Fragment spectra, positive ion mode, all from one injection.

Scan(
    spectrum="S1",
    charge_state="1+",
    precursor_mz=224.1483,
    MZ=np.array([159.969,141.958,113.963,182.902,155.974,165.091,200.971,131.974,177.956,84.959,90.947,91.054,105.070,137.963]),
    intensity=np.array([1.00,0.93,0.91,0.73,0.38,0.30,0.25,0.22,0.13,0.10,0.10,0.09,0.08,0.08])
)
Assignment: By mass alone: 105.070 C8H9+. Retention 123 s.

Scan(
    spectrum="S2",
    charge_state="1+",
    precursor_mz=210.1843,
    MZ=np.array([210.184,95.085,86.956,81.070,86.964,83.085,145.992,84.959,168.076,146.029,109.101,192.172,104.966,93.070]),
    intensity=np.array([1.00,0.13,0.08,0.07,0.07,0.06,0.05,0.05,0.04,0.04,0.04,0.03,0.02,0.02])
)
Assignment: Tentative composition C13H24NO+. A better scan would help confirm this. Retention 543 s.

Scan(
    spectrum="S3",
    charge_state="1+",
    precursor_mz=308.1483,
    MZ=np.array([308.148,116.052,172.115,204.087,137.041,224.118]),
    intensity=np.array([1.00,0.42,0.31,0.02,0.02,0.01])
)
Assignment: Tentative formulas, best first: C17H26NS2+ (score 0.81, explains 94%). If right, neutral C17H25NS2, [M+H]+. If C17H26NS2+: assigned ions: 204.087 C9H18NS2+, 172.115 C9H18NS+, 116.052 C5H10NS+. Retention 494 s.

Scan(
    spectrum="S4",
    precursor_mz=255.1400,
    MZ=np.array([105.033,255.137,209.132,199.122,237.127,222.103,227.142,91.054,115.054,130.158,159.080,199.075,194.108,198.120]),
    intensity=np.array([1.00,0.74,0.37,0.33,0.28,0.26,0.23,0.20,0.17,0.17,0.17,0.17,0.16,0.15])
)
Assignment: By mass alone: 91.054 C7H7+. Retention 594 s.

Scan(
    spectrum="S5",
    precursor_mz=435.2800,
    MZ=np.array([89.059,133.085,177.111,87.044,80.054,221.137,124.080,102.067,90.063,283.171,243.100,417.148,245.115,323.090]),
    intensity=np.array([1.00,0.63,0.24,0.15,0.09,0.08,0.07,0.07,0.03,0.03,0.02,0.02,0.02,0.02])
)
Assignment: By mass alone: 133.085 C6H13O3+, 89.059 C4H9O2+, 87.044 C4H7O2+. Retention 356 s.

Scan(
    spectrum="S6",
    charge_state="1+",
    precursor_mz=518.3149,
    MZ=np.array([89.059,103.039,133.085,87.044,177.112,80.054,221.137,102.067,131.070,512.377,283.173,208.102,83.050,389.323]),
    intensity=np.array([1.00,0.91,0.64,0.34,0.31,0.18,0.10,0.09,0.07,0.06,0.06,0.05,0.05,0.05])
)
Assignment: Ion C22H48NO12+, likely [M+NH4]+ of C22H44O12; structure open. Likely class: Carboxylic acids and derivatives. Retention 337 s.
Chance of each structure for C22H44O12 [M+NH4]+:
- 20% CCOC(=O)COCCOCCOCCOCCOCCOCCOCCOCCOCCO (in silico)
- 3% COC(=O)CCOCCOCCOCCOCCOCCOCCOCCOCCOCCO
- 77% other
Fragment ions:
- m/z 83.050 C5H7O+
- m/z 87.044 C4H7O2+
- m/z 89.059 C4H9O2+
- m/z 103.039 C4H7O3+
- m/z 131.070 C6H11O3+
- m/z 133.085 C6H13O3+
- m/z 177.112 C8H17O4+
- m/z 221.137 C10H21O5+
- m/z 283.173 C12H27O7+

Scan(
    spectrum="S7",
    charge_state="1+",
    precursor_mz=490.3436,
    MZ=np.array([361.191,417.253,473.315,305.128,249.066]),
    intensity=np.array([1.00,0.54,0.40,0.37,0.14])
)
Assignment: Tentative composition C29H49NO3P+. Likely class: Benzene and substituted derivatives. Retention 712 s.
Chance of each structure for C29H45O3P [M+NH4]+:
- 30% bis(2,4-ditert-butylphenyl) methyl phosphite, COP(Oc1ccc(C(C)(C)C)cc1C(C)(C)C)Oc1ccc(C(C)(C)C)cc1C(C)(C)C
- 11% CC(C)(C)c1ccc(OP(C)(=O)Oc2ccc(C(C)(C)C)cc2C(C)(C)C)c(C(C)(C)C)c1
- 59% other
Fragment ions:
- m/z 249.066 C13H14O3P+
- m/z 305.128 C17H22O3P+ (C12H27N lost)
- m/z 361.191 C21H30O3P+ (C8H19N lost)
- m/z 417.253 C25H38O3P+ (C4H11N lost)
- m/z 473.315 C29H46O3P+ (NH3 lost)

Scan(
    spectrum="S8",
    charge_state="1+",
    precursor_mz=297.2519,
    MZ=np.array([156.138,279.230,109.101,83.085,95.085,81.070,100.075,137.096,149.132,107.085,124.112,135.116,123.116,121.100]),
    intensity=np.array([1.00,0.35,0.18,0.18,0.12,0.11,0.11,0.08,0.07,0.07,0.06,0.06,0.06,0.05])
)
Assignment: By mass alone: 156.138 C9H18NO+, 149.132 C11H17+, 137.096 C9H13O+, 135.116 C10H15+, 124.112 C8H14N+, 123.116 C9H15+, 109.101 C8H13+, 107.085 C8H11+, 100.075 C5H10NO+, 95.085 C7H11+, 83.085 C6H11+, 81.070 C6H9+. Retention 613 s.

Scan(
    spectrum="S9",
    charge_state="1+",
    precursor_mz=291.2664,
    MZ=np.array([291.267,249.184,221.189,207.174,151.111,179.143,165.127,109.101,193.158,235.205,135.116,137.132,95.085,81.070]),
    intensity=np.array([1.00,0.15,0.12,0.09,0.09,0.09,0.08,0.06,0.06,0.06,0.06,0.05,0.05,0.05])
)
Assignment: The ion is C20H35O+. Retention 694 s.
Fragment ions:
- m/z 81.070 C6H9+
- m/z 95.085 C7H11+ (C13H24O lost)
- m/z 109.101 C8H13+ (C12H22O lost)
- m/z 135.116 C10H15+ (C10H20O lost)
- m/z 137.132 C10H17+ (C10H18O lost)
- m/z 151.111 C10H15O+ (C10H20 lost)
- m/z 165.127 C11H17O+ (C9H18 lost)
- m/z 179.143 C12H19O+ (C8H16 lost)
- m/z 193.158 C13H21O+ (C7H14 lost)
- m/z 207.174 C14H23O+ (C6H12 lost)
- m/z 221.189 C15H25O+ (C5H10 lost)
- m/z 235.205 C16H27O+ (C4H8 lost)
- m/z 291.267 C20H35O+ precursor

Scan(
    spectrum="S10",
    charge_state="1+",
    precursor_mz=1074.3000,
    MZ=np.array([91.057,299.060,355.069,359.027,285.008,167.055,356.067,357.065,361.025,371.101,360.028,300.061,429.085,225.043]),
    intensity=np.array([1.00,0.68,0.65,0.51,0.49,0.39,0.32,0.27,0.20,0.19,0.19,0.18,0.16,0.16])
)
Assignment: Likely siloxane background ion. Retention 682 s.

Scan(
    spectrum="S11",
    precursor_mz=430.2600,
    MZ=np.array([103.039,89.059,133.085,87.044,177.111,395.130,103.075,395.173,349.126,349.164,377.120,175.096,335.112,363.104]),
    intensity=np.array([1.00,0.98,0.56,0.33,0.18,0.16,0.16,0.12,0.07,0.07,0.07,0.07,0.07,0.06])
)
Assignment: Ion C18H40NO10+, likely [M+NH4]+ of C18H36O10; structure open. Retention 315 s.
Chance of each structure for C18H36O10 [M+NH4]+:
- 6% CCOC(=O)COCCOCCOCCOCCOCCOCCOCCO
- 6% COC(=O)CCOCCOCCOCCOCCOCCOCCOCCO
- 88% other
Fragment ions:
- m/z 87.044 C4H7O2+
- m/z 89.059 C4H9O2+
- m/z 103.039 C4H7O3+
- m/z 103.075 C5H11O2+
- m/z 133.085 C6H13O3+
- m/z 175.096 C8H15O4+
- m/z 177.111 C8H17O4+

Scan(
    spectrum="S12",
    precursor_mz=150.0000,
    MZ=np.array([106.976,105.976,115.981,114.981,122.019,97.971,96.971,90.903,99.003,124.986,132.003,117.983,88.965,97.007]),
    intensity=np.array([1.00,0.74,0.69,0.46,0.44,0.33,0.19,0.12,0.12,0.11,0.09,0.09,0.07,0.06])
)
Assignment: Likely inorganic or metal-containing ion. Retention 41 s.

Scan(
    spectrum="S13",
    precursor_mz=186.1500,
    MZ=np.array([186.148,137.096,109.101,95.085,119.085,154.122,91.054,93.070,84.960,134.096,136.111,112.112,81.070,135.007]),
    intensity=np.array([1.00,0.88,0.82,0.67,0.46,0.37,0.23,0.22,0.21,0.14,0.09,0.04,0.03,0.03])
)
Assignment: By mass alone: 154.122 C9H16NO+, 109.101 C8H13+, 95.085 C7H11+. Retention 346 s.

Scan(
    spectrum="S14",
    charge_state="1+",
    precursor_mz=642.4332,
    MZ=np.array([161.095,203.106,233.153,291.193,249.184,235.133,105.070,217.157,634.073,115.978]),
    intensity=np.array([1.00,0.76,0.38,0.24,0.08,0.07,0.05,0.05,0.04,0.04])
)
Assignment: Tentative formulas, best first: C38H60NO7+ (score 0.80, explains 86%). If right, neutral C38H59NO7, [M+H]+. If C38H60NO7+: assigned ions: 291.193 C18H27O3+, 249.184 C16H25O2+, 235.133 C14H19O3+, 233.153 C15H21O2+, 203.106 C13H15O2+, 161.095 C11H13O+, 105.070 C8H9+. Retention 670 s.

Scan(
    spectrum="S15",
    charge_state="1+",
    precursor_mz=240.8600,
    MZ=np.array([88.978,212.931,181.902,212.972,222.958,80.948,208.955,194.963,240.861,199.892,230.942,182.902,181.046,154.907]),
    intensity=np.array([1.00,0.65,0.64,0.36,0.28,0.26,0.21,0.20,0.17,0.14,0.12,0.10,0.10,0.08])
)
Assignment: Likely inorganic or metal-containing ion. Retention 45 s.

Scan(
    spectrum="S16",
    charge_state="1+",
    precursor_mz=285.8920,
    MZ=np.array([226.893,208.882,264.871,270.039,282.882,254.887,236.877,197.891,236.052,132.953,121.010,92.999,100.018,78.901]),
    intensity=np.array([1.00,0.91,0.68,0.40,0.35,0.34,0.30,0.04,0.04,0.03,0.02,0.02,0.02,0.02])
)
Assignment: Likely inorganic or metal-containing ion. Retention 789 s.

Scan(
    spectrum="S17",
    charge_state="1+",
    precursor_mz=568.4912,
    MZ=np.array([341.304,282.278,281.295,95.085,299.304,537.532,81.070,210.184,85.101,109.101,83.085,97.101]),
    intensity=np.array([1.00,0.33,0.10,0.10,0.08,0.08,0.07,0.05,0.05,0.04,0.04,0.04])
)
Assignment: The ion is C34H66NO5+. A better scan would help confirm this. Retention 696 s.
Fragment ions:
- m/z 81.070 C6H9+
- m/z 83.085 C6H11+
- m/z 85.101 C6H13+
- m/z 95.085 C7H11+
- m/z 97.101 C7H13+
- m/z 109.101 C8H13+
- m/z 210.184 C13H24NO+
- m/z 282.278 C18H36NO+
- m/z 341.304 C21H41O3+

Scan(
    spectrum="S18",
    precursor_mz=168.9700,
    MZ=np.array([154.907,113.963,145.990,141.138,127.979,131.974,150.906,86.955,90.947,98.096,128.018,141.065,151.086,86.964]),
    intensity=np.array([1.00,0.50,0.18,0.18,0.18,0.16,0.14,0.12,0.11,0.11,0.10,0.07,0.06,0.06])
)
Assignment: Unknown. Retention 38 s.

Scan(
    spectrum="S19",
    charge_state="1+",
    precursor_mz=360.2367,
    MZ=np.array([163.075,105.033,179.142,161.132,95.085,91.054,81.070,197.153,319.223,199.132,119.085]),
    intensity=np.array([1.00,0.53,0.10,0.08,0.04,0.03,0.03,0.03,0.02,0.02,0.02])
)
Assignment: Tentative composition C18H34NO6+. The call may need more than this one scan. Retention 624 s.
Fragment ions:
- m/z 95.085 C7H11+
- m/z 105.033 C7H5O+
- m/z 161.132 C12H17+ (C6H17NO6 lost)
- m/z 163.075 C10H11O2+ (C8H23NO4 lost)
- m/z 179.142 C12H19O+ (C6H15NO5 lost)

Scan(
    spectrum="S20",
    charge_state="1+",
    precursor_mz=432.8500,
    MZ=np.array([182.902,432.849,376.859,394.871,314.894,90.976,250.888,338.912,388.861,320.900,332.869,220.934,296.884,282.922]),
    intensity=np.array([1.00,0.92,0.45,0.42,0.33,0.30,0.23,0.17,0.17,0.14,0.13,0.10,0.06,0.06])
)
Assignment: Likely inorganic or metal-containing ion. Retention 35 s.

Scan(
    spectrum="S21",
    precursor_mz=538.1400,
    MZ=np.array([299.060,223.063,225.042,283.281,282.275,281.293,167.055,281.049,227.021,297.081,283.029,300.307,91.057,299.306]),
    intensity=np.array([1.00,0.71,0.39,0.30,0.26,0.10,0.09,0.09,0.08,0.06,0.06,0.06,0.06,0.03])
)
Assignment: Likely siloxane background ion. Retention 708 s.

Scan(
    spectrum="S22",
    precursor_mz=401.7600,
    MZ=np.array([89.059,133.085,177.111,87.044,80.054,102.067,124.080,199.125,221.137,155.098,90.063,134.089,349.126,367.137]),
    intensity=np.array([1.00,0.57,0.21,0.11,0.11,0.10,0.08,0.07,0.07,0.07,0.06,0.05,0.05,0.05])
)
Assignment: By mass alone: 133.085 C6H13O3+, 89.059 C4H9O2+, 87.044 C4H7O2+. Retention 302 s.

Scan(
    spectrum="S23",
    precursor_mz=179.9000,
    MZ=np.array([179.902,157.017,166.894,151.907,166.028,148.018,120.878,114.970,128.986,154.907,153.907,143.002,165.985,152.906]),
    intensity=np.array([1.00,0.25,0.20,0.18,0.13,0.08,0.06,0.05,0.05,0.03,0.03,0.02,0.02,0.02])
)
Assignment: Likely inorganic or metal-containing ion. Retention 44 s.

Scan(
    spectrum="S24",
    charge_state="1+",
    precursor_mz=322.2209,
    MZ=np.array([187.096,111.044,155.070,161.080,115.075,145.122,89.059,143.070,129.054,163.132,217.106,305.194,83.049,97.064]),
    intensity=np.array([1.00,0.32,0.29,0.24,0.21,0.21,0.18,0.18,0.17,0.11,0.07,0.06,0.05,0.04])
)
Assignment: The ion is C15H32NO6+. Retention 558 s.
Fragment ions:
- m/z 83.049 C5H7O+
- m/z 89.059 C4H9O2+
- m/z 97.064 C6H9O+
- m/z 111.044 C6H7O2+
- m/z 115.075 C6H11O2+
- m/z 129.054 C6H9O3+ (C9H23NO3 lost)
- m/z 143.070 C7H11O3+ (C8H21NO3 lost)
- m/z 145.122 C8H17O2+ (C7H15NO4 lost)
- m/z 155.070 C8H11O3+ (C7H21NO3 lost)
- m/z 161.080 C7H13O4+ (C8H19NO2 lost)
- m/z 163.132 C8H19O3+ (C7H13NO3 lost)
- m/z 305.194 C15H29O6+ (NH3 lost)

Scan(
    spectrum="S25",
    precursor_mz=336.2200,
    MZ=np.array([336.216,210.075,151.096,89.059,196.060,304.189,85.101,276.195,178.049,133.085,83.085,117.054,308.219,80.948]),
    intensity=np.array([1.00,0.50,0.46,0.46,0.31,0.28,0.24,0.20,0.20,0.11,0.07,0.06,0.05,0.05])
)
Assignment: By mass alone: 117.054 C5H9O3+, 89.059 C4H9O2+, 85.101 C6H13+, 83.085 C6H11+. Retention 645 s.

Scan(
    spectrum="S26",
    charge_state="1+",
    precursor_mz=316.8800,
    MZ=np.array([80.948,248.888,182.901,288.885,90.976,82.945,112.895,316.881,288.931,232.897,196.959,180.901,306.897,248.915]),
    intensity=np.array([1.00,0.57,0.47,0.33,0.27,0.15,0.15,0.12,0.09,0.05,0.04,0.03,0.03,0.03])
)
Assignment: Likely inorganic or metal-containing ion. Retention 36 s.

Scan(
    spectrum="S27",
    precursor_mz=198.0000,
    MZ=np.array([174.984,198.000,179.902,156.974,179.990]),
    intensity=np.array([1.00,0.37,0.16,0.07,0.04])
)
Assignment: Likely inorganic or metal-containing ion. Retention 33 s.

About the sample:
Source given for the study: environmental samples
MS platform: Q Exactive
Sample metadata: method: C18 reverse phase, positive mode, Q Exactive; extract: solid phase extraction (PPL), methanol; material: soil dissolved organic matter; setting: Amazon rain-forest soil
Study: Soil DOM
